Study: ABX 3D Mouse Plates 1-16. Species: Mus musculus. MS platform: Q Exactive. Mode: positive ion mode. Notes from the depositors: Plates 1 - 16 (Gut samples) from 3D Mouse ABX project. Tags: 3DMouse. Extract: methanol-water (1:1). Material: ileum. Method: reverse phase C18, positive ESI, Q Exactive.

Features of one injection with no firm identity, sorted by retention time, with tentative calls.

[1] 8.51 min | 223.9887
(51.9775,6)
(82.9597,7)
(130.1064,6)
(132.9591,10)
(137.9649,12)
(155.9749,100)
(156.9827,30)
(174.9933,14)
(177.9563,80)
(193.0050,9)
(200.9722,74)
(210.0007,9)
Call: Reads as inorganic or metal-containing ion.

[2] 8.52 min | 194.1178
(58.0657,16) = C3H8N+ (C8H8O2 lost)
(73.0764,1)
(93.0751,1)
(111.9681,3)
(112.9667,2)
(130.9772,3)
(135.0442,57) = C8H7O2+ (C3H9N lost)
(149.0599,2)
(194.1176,100) = precursor
Call: [M]+ of C11H16NO2; best candidate, uncertain: (4-carboxyphenyl)methyl-trimethylazanium, C[N+](C)(C)Cc1ccc(C(=O)O)cc1.
Possible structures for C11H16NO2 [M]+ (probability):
- (4-carboxyphenyl)methyl-trimethylazanium, C[N+](C)(C)Cc1ccc(C(=O)O)cc1 (57%)
- (3-carboxyphenyl)methyl-trimethylazanium, C[N+](C)(C)Cc1cccc(C(=O)O)c1 (6%)
- not listed (37%)

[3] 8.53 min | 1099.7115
(60.0448,33) = C2H6NO+
(61.9537,5)
(126.0551,34) = C6H8NO2+
(138.0552,31) = C7H8NO2+
(144.0657,35) = C6H10NO3+
(144.9077,4)
(168.0652,7) = C8H10NO3+
(186.0764,61) = C8H12NO4+
(204.0869,100) = C8H14NO5+
(264.2693,11) = C18H34N+
(265.2507,5)
(282.2791,11) = C18H36NO+
(335.8428,5)
(439.8011,5)
(445.7148,5)
(541.2379,5)
(554.5127,23)
(572.5228,22)
Call: Tentative composition C54H103N2O20+.

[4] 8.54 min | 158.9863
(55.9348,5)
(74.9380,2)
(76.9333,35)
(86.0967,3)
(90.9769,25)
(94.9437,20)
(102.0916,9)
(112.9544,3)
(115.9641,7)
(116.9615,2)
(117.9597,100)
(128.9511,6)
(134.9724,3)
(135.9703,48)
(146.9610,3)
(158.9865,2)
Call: Reads as inorganic or metal-containing ion.

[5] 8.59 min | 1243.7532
(60.0448,10) = C2H6NO+
(126.0553,52) = C6H8NO2+
(138.0551,49) = C7H8NO2+
(144.0660,41) = C6H10NO3+
(168.0659,15) = C8H10NO3+
(186.0761,81) = C8H12NO4+
(196.1165,6)
(204.0873,100) = C8H14NO5+
(213.0438,7)
(264.2681,13) = C18H34N+
(366.1397,34) = C14H24NO10+
(636.6488,7)
(670.7804,8)
(687.4164,8)
(764.6380,7)
Call: Tentatively iGb4Cer t18:0/16:1, CCCCCCC=CCCCCCCCC(=O)NC(COC1OC(CO)C(OC2OC(CO)C(O)C(OC3OC(CO)C(O)C(OC4OC(CO)C(O)C(O)C4NC(C)=O)C3O)C2O)C(O)C1O)C(O)C(O)CCCCCCCCCCCCCC or a related isomer (C60H110N2O24, [M+H]+). Class: Sphingolipids.

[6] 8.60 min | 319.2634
(67.0546,29) = C5H7+
(69.0702,11) = C5H9+
(81.0702,29) = C6H9+
(93.0700,35) = C7H9+
(95.0858,31) = C7H11+
(107.0855,25) = C8H11+
(109.1014,11) = C8H13+
(119.0858,25) = C9H11+
(121.1012,72) = C9H13+ (C12H22O2 lost)
(133.1017,11) = C10H13+ (C11H22O2 lost)
(135.1169,13) = C10H15+ (C11H20O2 lost)
(147.1169,23) = C11H15+ (C10H20O2 lost)
(161.1328,27) = C12H17+ (C9H18O2 lost)
(189.1633,11) = C14H21+ (C7H14O2 lost)
(245.2271,21) = C18H29+ (C3H6O2 lost)
(269.2265,11) = C20H29+ (CH6O2 lost)
(287.2374,29) = C20H31O+ (CH4O lost)
(319.2639,100) = precursor
Call: Tentatively the lipid FA 20:3;O methyl ester (C21H36O3, [M+H-H2O]+).

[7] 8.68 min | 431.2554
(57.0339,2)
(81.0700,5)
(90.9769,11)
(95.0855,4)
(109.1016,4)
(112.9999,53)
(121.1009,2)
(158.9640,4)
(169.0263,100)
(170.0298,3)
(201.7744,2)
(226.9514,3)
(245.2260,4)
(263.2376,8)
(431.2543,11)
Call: Candidate ion formulas, none certain: C22H40O6P+ (71% of fragment height); C27H36NaO3+ (71% of fragment height). Top candidate: [M+H]+ of C22H39O6P. If C22H40O6P+: fragments: 263.2376 C18H31O+, 245.2260 C18H29+, 169.0263 C4H10O5P+, 112.9999 CH6O4P+, 81.0700 C6H9+.

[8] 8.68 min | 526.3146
(57.0705,14) = C4H9+
(60.0448,10) = C2H6NO+
(71.0858,11) = C5H11+
(85.1012,9) = C6H13+
(88.0395,88) = C3H6NO2+
(95.0855,9) = C7H11+
(98.9846,10) = H4O4P+
(104.1068,9) = C5H14NO+
(106.0501,37) = C3H8NO3+
(108.8510,6)
(109.1017,7) = C8H13+
(155.0105,38) = C3H8O5P+
(184.0740,10) = C5H15NO4P+
(201.1595,6)
(341.3063,100) = C21H41O3+ (C3H8NO6P lost)
(342.3115,8)
(354.3031,8)
(366.3580,7)
Call: Tentatively the lipid LPS 18:0 (C24H48NO9P, [M+H]+).

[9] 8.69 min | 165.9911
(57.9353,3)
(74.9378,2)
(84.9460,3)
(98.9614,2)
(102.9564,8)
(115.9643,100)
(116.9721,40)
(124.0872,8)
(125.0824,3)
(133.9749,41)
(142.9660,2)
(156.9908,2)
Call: Reads as inorganic or metal-containing ion.

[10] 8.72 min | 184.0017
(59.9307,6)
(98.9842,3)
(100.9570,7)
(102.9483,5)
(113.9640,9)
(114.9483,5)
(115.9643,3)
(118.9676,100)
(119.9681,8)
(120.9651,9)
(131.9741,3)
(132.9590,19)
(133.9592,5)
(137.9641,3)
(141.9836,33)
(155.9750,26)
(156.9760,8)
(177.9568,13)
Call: Reads as inorganic or metal-containing ion.

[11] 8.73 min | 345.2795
(53.9946,5)
(67.0549,7) = C5H7+
(69.0704,10) = C5H9+
(81.0700,26) = C6H9+
(93.0699,8) = C7H9+
(95.0856,24) = C7H11+
(109.1011,7) = C8H13+
(119.0860,8) = C9H11+
(121.1010,20) = C9H13+
(131.0853,9) = C10H11+
(133.1015,28) = C10H13+
(135.1172,10) = C10H15+
(147.1175,12) = C11H15+ (C12H22O2 lost)
(161.1331,12) = C12H17+ (C11H20O2 lost)
(175.1480,9) = C13H19+ (C10H18O2 lost)
(312.1114,6)
(345.2792,100) = precursor
Call: Tentatively the lipid FA 22:4;O methyl ester (C23H38O3, [M+H-H2O]+).

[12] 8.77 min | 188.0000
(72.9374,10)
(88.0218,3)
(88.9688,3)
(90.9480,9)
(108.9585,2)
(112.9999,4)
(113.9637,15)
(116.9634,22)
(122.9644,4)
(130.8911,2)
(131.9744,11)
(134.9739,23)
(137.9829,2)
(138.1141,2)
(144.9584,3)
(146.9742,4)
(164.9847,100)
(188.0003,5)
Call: Reads as inorganic or metal-containing ion.

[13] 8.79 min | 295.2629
(67.0546,38) = C5H7+
(69.0703,66) = C5H9+
(81.0701,79) = C6H9+
(83.0858,56) = C6H11+
(93.0700,27) = C7H9+
(95.0856,79) = C7H11+
(97.1013,42) = C7H13+ (C12H22O2 lost)
(109.1015,47) = C8H13+ (C11H22O2 lost)
(119.0857,30) = C9H11+ (C10H24O2 lost)
(121.1013,42) = C9H13+ (C10H22O2 lost)
(123.1169,31) = C9H15+ (C10H20O2 lost)
(133.1016,39) = C10H13+ (C9H22O2 lost)
(135.1173,30) = C10H15+ (C9H20O2 lost)
(147.1170,33) = C11H15+ (C8H20O2 lost)
(149.1323,31) = C11H17+ (C8H18O2 lost)
(161.1324,31) = C12H17+ (C7H18O2 lost)
(245.2265,100) = C18H29+ (CH6O2 lost)
(263.2370,78) = C18H31O+ (CH4O lost)
Call: Tentatively the lipid FA 18:1;O methyl ester (C19H36O3, [M+H-H2O]+).

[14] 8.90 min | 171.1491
(55.0547,6) = C4H7+ (C5H12N2O lost)
(65.9783,3)
(72.0447,56) = C3H6NO+ (C6H13N lost)
(83.0856,22) = C6H11+ (C3H8N2O lost)
(88.9081,6)
(89.0711,86) = C3H9N2O+ (C6H10 lost)
(89.9063,5)
(100.1124,4) = C6H14N+ (C3H5NO lost)
(112.9717,4)
(121.9569,27)
(122.9649,6)
(129.1031,4) = C6H13N2O+ (C3H6 lost)
(129.9345,6)
(139.9671,6)
(147.9453,16)
(148.9435,7)
(171.1495,100) = precursor
Call: [M+H]+ of C9H18N2O; best candidate, uncertain: 3-Cyclohexyl-1,1-dimethylurea, CN(C)C(=O)NC1CCCCC1.
Possible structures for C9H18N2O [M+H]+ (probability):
- 3-Cyclohexyl-1,1-dimethylurea, CN(C)C(=O)NC1CCCCC1 (51%)
- not listed (49%)

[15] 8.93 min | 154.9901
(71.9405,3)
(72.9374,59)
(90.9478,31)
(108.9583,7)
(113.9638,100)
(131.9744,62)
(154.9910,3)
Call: Reads as inorganic or metal-containing ion.

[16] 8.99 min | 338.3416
(57.0704,49) = C4H9+
(69.0702,67) = C5H9+
(71.0859,37) = C5H11+
(81.0701,44) = C6H9+
(83.0857,75) = C6H11+
(85.1013,23) = C6H13+
(95.0856,47) = C7H11+
(97.1012,69) = C7H13+
(100.0757,23) = C5H10NO+
(109.1013,30) = C8H13+
(111.1169,35) = C8H15+
(114.0915,26) = C6H12NO+
(121.1012,29) = C9H13+
(135.1169,32) = C10H15+
(149.1327,24) = C11H17+ (C11H27NO lost)
(303.3044,31) = C22H39+ (H2O + NH3 lost)
(321.3152,37) = C22H41O+ (NH3 lost)
(338.3418,100) = precursor
Call: C22H44NO+; most likely C22H43NO as [M+H]+. No structure assigned. Class: Fatty Acyls.

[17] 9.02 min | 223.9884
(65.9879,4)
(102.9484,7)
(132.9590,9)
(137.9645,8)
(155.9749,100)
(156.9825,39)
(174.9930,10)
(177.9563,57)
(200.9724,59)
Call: Reads as inorganic or metal-containing ion.

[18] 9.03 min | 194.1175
(58.0656,15) = C3H8N+ (C8H8O2 lost)
(67.0480,1)
(94.9936,1)
(107.0488,2)
(111.9684,3)
(112.9665,2)
(130.9770,2)
(135.0440,55) = C8H7O2+ (C3H9N lost)
(151.8289,1)
(166.0863,2) = C9H12NO2+ (C2H4 lost)
(194.1172,100) = precursor
Call: [M]+ of C11H16NO2; best candidate, uncertain: (4-carboxyphenyl)methyl-trimethylazanium, C[N+](C)(C)Cc1ccc(C(=O)O)cc1.
Possible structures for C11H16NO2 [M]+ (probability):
- (4-carboxyphenyl)methyl-trimethylazanium, C[N+](C)(C)Cc1ccc(C(=O)O)cc1 (58%)
- (3-carboxyphenyl)methyl-trimethylazanium, C[N+](C)(C)Cc1cccc(C(=O)O)c1 (6%)
- not listed (36%)

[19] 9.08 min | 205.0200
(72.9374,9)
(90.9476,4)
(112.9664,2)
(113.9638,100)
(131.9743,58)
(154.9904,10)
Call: Reads as inorganic or metal-containing ion.

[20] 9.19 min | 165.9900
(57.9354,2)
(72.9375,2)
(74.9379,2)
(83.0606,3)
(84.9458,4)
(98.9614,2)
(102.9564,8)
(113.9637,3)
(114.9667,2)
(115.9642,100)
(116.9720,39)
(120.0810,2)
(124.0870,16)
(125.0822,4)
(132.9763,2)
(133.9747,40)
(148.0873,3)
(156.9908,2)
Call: Reads as inorganic or metal-containing ion.

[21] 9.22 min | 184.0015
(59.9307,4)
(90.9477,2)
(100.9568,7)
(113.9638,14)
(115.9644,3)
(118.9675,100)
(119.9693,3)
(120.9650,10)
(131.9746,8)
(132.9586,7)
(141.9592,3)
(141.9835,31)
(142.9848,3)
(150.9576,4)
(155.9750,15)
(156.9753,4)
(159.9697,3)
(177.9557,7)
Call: Reads as inorganic or metal-containing ion.

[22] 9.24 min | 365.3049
(55.0551,4) = C4H7+
(57.0702,4) = C4H9+
(81.0702,8) = C6H9+
(83.0857,5) = C6H11+
(95.0856,6) = C7H11+
(107.0857,9) = C8H11+
(119.0852,5) = C9H11+
(121.1012,21) = C9H13+
(123.1168,5) = C9H15+
(141.1776,5)
(179.1442,8) = C12H19O+ (C11H22O2 lost)
(232.0684,5)
(267.8723,7)
(333.2790,32) = C22H37O2+ (CH4O lost)
(365.3055,100) = precursor
Call: Tentatively CCCCCc1oc(CCCCCCCCCCC(=O)OC)c(C)c1C or a related isomer (C23H40O3, [M+H]+).
Possible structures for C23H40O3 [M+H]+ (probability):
- CCCCCc1oc(CCCCCCCCCCC(=O)OC)c(C)c1C (56%)
- not listed (44%)

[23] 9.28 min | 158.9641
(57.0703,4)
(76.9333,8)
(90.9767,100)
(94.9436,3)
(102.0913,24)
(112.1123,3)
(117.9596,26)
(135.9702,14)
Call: Reads as inorganic or metal-containing ion. A better scan would help confirm this.

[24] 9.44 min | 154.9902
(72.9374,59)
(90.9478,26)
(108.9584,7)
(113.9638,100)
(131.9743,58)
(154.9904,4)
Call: Reads as inorganic or metal-containing ion.

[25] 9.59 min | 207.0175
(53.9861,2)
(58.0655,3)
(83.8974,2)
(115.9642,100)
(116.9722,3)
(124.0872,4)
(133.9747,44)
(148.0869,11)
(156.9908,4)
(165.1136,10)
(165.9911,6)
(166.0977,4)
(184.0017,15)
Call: Reads as inorganic or metal-containing ion. A better scan would help confirm this.
